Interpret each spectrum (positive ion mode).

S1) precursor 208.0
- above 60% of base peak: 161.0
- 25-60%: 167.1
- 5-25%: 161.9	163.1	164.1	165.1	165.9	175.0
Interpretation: Likely inorganic or metal-containing ion. This scan alone may not settle the call. Confidence 0.78. tR 444 s.

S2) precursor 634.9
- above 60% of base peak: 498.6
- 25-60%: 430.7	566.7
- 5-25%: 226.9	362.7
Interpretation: Likely inorganic or metal-containing ion. Confidence 0.65. tR 84 s.

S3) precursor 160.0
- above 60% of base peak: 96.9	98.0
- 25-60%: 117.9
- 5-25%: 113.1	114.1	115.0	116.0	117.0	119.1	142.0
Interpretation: Likely inorganic or metal-containing ion. Confidence 0.65. tR 338 s.

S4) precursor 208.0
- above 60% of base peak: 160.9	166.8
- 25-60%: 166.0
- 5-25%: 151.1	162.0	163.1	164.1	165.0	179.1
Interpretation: Likely inorganic or metal-containing ion. This scan alone may not settle the call. Confidence 0.78. tR 524 s.

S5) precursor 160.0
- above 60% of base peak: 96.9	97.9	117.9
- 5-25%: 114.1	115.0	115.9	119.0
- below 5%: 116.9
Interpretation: Likely inorganic or metal-containing ion. Confidence 0.65. tR 61 s.

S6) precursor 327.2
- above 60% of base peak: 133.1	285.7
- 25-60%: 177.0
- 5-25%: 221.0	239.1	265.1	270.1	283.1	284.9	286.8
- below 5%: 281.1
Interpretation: Tentative composition C14H31O8+. Another ion of the same compound would help confirm this. tR 485 s.

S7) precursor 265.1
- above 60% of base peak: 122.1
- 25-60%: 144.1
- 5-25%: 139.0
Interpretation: Tentatively Thiamine, Cc1ncc(C[n+]2csc(CCO)c2C)c(N)n1 (C12H17N4OS, [M]+). This scan alone may not settle the call. Confidence 0.61. tR 94 s.
Structure candidates for C12H17N4OS [M]+, most likely first: Thiamine, Cc1ncc(C[n+]2csc(CCO)c2C)c(N)n1 (0.61); Cc1nc(N)cc(C[n+]2csc(CCO)c2C)n1 (0.03); not listed (0.36)

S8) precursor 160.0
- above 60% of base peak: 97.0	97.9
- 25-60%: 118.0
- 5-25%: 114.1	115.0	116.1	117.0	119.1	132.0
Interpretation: Likely inorganic or metal-containing ion. This scan alone may not settle the call. Confidence 0.78. tR 206 s.

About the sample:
Organism: Thalassiosira pseudonana
Mass spectrometer: Thermo Scientific LTQ FT Ultra
Preparation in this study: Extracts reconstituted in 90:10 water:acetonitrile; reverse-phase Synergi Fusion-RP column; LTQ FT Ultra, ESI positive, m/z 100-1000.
Extract: 90:10 water:acetonitrile
Method: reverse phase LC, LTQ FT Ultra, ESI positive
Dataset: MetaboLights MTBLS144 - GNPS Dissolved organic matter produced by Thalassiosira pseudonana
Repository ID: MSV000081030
